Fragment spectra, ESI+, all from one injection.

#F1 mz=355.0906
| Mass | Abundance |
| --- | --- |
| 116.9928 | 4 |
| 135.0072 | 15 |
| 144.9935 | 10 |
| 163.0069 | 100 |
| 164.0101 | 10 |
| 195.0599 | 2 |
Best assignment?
Ranked ion formulas (unconfirmed): C16H14F3N2O4+ 0.09. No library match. Elutes at 1.5 min.

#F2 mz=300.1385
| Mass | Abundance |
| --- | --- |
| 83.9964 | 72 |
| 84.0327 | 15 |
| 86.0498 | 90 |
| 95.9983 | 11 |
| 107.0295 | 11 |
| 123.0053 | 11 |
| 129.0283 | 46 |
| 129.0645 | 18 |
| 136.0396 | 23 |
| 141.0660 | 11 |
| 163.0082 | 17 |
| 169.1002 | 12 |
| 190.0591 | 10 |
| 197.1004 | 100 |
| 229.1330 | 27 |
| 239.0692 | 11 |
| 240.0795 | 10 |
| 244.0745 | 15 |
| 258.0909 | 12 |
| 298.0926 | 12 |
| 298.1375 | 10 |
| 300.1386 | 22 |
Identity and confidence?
Precursor loses C3H6 to 258.0909, C4H8 to 244.0745. No formula scored well. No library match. Elutes at 1.6 min.

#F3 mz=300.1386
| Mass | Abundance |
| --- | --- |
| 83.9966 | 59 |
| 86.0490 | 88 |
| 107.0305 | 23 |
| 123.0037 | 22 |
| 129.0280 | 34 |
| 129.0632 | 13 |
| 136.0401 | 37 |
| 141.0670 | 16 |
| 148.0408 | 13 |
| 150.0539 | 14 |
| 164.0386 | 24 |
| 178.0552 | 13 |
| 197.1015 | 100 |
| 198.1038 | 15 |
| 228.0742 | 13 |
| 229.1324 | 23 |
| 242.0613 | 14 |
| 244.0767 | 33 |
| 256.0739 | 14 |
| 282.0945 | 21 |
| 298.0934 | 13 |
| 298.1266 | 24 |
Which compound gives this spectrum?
No formula scored well. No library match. Elutes at 1.6 min.

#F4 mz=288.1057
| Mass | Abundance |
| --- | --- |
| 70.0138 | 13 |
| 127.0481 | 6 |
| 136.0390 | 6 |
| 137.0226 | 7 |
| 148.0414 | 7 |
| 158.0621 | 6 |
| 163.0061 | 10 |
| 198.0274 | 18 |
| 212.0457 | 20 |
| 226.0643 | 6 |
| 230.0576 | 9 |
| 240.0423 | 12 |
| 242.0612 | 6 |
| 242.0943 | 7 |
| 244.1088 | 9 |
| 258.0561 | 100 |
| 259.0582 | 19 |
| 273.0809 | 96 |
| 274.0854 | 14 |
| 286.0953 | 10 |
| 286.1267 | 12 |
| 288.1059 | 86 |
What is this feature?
Ranked ion formulas (unconfirmed): C16H15FNO3+ 0.13. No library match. Elutes at 1.7 min.

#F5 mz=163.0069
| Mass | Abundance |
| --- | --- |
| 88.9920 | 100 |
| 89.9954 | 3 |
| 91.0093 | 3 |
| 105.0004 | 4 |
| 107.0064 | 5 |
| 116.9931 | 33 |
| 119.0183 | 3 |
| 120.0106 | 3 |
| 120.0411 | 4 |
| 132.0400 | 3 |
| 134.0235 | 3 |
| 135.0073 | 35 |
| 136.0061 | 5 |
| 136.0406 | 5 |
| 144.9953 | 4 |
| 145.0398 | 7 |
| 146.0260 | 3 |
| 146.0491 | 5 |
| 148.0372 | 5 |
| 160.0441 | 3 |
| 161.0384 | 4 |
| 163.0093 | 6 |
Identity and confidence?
Reads as metal adduct ion. Confidence 0.52. Elutes at 1.7 min.

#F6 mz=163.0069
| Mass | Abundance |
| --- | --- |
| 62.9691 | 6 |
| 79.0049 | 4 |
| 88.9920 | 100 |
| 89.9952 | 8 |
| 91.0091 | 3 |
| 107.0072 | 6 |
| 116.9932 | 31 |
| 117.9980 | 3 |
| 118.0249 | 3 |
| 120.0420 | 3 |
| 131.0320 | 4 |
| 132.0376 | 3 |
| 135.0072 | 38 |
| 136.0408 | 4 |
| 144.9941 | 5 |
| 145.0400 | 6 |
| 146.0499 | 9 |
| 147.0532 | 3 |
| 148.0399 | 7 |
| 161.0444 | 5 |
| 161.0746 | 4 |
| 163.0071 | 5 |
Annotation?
Reads as metal adduct ion. Confidence 0.52. Elutes at 1.8 min.

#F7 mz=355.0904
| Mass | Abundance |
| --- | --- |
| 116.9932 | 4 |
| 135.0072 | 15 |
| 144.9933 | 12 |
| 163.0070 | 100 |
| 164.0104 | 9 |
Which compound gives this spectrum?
Ranked ion formulas (unconfirmed): C16H14F3N2O4+ 0.21. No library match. Elutes at 1.8 min.

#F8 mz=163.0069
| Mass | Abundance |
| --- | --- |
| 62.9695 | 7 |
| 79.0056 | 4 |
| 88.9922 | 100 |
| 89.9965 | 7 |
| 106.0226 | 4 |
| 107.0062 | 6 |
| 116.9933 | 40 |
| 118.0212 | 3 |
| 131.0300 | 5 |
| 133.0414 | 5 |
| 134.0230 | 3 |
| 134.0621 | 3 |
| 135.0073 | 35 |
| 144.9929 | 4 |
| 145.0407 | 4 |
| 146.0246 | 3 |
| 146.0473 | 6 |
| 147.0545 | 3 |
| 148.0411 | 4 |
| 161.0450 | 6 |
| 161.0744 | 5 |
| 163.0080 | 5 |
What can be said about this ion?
Reads as metal adduct ion. Confidence 0.52. Elutes at 1.8 min.

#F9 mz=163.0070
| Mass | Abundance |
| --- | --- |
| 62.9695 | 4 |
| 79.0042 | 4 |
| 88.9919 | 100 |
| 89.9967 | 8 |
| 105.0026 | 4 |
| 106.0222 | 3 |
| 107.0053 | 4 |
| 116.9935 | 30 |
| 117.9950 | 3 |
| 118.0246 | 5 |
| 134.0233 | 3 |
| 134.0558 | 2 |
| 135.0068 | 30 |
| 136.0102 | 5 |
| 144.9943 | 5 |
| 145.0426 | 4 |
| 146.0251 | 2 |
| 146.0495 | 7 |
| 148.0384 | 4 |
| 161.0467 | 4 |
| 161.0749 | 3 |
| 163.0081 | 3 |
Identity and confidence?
Reads as metal adduct ion. Confidence 0.52. Elutes at 1.9 min.

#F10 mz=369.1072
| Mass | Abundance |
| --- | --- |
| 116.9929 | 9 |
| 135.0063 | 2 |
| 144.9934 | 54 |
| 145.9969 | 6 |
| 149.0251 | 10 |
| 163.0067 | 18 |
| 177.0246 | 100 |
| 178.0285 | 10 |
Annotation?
Ranked ion formulas (unconfirmed): C17H16F3N2O4+ 0.19. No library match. Elutes at 2.0 min.

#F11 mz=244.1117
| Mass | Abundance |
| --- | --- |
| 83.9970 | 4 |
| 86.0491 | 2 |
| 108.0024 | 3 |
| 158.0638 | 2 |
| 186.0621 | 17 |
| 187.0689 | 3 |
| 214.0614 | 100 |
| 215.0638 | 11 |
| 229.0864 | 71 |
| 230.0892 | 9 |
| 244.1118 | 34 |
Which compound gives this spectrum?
Ranked ion formulas (unconfirmed): C11H19NO3P+ 0.16. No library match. Elutes at 2.0 min.

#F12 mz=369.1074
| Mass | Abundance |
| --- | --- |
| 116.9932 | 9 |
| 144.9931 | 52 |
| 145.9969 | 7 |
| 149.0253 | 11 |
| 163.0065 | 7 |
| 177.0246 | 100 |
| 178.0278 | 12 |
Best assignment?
Ranked ion formulas (unconfirmed): C17H16F3N2O4+ 0.28. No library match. Elutes at 2.1 min.

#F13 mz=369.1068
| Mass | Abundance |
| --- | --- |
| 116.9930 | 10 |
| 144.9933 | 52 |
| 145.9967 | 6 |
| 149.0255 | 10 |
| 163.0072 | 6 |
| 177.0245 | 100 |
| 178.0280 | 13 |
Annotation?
Ranked ion formulas (unconfirmed): C17H16F3N2O4+ 0.28. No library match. Elutes at 2.1 min.

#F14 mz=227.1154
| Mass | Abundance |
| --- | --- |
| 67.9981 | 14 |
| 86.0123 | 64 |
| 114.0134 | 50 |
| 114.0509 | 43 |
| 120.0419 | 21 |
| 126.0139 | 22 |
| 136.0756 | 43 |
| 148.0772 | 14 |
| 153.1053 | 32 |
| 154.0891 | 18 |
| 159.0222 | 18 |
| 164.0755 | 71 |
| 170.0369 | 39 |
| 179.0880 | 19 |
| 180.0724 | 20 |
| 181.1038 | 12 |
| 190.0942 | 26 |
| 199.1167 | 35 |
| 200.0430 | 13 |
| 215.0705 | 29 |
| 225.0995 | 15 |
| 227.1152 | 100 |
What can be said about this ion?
No formula scored well. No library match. Elutes at 2.1 min.

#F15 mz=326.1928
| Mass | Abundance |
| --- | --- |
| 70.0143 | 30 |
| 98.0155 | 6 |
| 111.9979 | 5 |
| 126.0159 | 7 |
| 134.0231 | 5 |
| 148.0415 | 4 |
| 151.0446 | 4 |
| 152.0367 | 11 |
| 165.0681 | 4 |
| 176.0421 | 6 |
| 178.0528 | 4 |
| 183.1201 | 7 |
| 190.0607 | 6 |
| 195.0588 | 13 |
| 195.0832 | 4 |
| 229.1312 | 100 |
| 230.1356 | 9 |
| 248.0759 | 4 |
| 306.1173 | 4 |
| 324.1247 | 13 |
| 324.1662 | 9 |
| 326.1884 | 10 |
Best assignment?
No formula scored well. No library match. Elutes at 2.1 min.

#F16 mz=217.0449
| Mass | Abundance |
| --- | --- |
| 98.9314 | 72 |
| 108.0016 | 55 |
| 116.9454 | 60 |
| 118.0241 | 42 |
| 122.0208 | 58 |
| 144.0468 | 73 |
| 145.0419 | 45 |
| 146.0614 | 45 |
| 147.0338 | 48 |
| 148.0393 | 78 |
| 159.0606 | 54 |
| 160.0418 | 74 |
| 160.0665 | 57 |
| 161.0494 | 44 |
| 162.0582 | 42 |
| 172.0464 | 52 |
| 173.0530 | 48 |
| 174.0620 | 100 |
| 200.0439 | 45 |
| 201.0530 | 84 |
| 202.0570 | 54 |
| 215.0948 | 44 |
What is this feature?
Reads as inorganic or metal-containing ion. A better scan would help confirm this. Confidence 0.76. Elutes at 2.2 min.

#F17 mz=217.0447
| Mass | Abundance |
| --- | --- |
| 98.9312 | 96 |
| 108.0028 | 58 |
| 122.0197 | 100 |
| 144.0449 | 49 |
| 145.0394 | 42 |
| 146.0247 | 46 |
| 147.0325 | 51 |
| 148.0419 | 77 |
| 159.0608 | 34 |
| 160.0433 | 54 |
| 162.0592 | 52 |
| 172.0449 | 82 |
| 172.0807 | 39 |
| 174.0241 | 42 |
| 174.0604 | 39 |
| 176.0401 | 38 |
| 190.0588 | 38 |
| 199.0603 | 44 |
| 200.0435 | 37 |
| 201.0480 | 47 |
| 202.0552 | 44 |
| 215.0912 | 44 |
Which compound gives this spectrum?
Reads as inorganic or metal-containing ion. A better scan would help confirm this. Confidence 0.77. Elutes at 2.3 min.

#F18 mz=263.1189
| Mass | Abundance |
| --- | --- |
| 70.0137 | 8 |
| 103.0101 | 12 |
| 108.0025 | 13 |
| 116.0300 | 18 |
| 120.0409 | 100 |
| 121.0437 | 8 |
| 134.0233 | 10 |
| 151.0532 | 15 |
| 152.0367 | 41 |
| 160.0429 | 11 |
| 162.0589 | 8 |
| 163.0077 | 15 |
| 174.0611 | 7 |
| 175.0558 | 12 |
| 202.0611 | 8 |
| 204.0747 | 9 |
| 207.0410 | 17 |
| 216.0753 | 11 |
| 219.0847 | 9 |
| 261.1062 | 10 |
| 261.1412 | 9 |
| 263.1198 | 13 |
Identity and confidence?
Ranked ion formulas (unconfirmed): C9H19N4O3S+ 0.36. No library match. Elutes at 2.3 min.

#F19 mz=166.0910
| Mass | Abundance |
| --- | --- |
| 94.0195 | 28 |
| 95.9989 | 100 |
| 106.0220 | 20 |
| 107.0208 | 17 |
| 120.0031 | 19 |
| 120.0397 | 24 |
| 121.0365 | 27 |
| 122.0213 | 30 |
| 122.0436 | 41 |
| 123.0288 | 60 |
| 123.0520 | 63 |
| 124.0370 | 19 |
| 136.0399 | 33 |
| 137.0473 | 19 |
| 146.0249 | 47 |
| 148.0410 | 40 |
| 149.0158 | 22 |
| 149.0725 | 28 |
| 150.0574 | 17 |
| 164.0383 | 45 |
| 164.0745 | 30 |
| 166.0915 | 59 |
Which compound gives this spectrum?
Likely calcium adduct ion: CaC8H16N+. Confidence 0.57. Elutes at 2.4 min.

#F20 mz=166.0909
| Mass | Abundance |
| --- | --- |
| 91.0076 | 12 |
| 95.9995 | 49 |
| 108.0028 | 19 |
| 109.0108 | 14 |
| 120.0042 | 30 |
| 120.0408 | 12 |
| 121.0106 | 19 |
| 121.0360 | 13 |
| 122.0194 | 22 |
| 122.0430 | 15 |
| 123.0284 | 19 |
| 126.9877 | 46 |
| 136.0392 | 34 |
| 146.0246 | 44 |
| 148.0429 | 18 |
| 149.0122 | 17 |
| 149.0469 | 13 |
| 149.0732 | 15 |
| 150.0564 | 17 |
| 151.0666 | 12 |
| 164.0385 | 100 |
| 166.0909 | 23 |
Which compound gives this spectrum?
Likely calcium adduct ion: CaC8H16N+. Confidence 0.53. Elutes at 2.4 min.

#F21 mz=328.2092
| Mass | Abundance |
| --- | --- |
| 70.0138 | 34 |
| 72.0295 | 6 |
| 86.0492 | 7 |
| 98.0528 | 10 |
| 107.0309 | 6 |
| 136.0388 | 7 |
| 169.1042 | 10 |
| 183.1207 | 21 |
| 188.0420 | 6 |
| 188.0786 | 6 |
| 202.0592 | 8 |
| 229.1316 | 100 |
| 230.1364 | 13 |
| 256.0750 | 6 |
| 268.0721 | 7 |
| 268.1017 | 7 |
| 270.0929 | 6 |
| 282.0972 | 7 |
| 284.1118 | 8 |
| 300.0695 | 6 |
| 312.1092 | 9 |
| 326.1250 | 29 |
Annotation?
No formula scored well. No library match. Elutes at 2.5 min.

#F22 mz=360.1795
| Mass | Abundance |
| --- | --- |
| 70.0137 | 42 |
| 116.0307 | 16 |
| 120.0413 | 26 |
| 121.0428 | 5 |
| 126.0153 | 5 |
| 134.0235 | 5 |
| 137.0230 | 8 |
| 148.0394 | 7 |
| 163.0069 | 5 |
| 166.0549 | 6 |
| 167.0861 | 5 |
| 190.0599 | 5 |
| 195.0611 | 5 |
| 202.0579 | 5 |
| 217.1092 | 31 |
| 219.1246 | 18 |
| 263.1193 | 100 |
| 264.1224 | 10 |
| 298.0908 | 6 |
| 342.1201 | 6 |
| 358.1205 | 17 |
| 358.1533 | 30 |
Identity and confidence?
Likely calcium adduct ion: CaC12H31N3O5Na+. Confidence 0.58. Elutes at 2.6 min.

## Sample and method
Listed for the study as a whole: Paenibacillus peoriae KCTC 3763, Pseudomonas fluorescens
Instrument: impact HD
Preparation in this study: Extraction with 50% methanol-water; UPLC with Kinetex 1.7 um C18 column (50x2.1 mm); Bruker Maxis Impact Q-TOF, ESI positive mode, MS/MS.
Extract: 50% methanol in water
Material: ground coffee culture extract
Time: day 0
Project: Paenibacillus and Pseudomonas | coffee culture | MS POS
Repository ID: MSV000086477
